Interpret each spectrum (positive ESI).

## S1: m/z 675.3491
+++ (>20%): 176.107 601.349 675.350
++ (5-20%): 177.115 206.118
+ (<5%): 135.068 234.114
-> No formula scored well. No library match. RT 5.7 min.

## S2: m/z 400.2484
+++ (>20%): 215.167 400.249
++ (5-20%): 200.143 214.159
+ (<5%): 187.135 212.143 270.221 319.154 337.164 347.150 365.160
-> No formula scored well. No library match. RT 5.7 min.

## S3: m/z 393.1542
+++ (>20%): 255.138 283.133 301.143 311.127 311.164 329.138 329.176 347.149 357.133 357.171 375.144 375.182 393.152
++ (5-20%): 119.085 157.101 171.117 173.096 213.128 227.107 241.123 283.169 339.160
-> Small ions: 171.117 C13H15+, 119.085 C9H11+. No formula scored well. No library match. RT 5.7 min.

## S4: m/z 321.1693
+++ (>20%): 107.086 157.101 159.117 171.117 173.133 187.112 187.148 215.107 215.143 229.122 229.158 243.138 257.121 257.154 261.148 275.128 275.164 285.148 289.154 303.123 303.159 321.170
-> Small ions: 173.133 C13H17+, 171.117 C13H15+, 159.117 C12H15+, 107.086 C8H11+. No formula scored well. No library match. RT 5.7 min.

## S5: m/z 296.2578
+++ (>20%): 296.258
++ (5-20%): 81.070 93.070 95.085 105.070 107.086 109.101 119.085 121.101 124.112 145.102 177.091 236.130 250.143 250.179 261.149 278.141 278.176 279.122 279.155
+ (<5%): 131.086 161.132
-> Small ions: 124.112 C8H14N+, 121.101 C9H13+, 109.101 C8H13+, 107.086 C8H11+, 95.085 C7H11+, 93.070 C7H9+, 81.070 C6H9+. No formula scored well. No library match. RT 5.7 min.

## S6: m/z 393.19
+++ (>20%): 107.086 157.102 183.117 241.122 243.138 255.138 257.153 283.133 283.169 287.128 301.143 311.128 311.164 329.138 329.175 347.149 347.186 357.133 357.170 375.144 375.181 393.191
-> Small ions: 107.086 C8H11+. No formula scored well. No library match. RT 5.8 min.

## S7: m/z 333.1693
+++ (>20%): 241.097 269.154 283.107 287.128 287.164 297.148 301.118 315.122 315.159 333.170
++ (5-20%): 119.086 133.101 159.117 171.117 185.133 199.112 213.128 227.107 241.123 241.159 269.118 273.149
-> Small ions: 171.117 C13H15+, 159.117 C12H15+, 119.086 C9H11+. No formula scored well. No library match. RT 5.8 min.

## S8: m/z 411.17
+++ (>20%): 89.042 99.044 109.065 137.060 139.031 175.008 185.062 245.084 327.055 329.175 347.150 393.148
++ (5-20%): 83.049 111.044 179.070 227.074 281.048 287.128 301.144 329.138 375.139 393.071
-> Small ions: 111.044 C6H7O2+, 109.065 C7H9O+, 99.044 C5H7O2+, 83.049 C5H7O+. No formula scored well. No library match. RT 5.8 min.

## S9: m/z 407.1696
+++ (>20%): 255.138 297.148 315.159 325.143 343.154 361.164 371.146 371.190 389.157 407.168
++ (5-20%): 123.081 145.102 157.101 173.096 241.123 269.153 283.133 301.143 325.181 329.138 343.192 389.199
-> Small ions: 123.081 C8H11O+. No formula scored well. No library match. RT 5.8 min.

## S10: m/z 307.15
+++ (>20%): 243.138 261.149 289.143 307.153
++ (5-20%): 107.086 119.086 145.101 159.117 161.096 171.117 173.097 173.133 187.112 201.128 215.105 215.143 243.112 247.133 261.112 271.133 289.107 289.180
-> Small ions: 173.133 C13H17+, 171.117 C13H15+, 119.086 C9H11+, 107.086 C8H11+. No formula scored well. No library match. RT 5.9 min.

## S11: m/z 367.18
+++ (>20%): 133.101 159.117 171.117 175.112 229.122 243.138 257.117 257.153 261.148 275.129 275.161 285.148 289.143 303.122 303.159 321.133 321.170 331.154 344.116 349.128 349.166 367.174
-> Small ions: 171.117 C13H15+, 159.117 C12H15+. No formula scored well. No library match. RT 5.9 min.

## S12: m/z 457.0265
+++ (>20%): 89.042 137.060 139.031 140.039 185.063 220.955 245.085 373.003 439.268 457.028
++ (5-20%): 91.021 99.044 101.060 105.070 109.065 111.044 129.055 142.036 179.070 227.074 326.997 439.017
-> Small ions: 129.055 C6H9O3+, 111.044 C6H7O2+, 109.065 C7H9O+, 105.070 C8H9+, 101.060 C5H9O2+, 99.044 C5H7O2+. No formula scored well. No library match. RT 5.9 min.

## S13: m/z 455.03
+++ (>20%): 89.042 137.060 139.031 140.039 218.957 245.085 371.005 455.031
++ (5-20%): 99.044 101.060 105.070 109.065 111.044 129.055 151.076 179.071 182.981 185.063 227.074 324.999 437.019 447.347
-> Small ions: 151.076 C9H11O2+, 129.055 C6H9O3+, 111.044 C6H7O2+, 109.065 C7H9O+, 105.070 C8H9+, 101.060 C5H9O2+, 99.044 C5H7O2+. No formula scored well. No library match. RT 5.9 min.

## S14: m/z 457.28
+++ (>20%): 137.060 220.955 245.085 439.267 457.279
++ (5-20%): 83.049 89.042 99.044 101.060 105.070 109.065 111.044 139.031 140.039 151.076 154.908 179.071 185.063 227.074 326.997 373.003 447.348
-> Small ions: 111.044 C6H7O2+, 109.065 C7H9O+, 105.070 C8H9+, 101.060 C5H9O2+, 99.044 C5H7O2+, 83.049 C5H7O+. No formula scored well. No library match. RT 5.9 min.

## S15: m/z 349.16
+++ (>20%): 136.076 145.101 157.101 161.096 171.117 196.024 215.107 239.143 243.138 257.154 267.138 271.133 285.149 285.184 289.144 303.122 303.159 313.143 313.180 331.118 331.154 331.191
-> Small ions: 171.117 C13H15+, 136.076 C8H10NO+. Possible markers: 136.076 (tyrosine immonium). No formula scored well. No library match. RT 5.9 min.

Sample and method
Source given for the study: environmental samples
MS platform: Q Exactive
This injection: extract: PPL solid-phase extraction, methanol elution; method: C18 reverse phase, positive ESI, Q Exactive; latitude and longitude as deposited: 34.85 N, 121.46 W; material: seawater dissolved organic matter
Data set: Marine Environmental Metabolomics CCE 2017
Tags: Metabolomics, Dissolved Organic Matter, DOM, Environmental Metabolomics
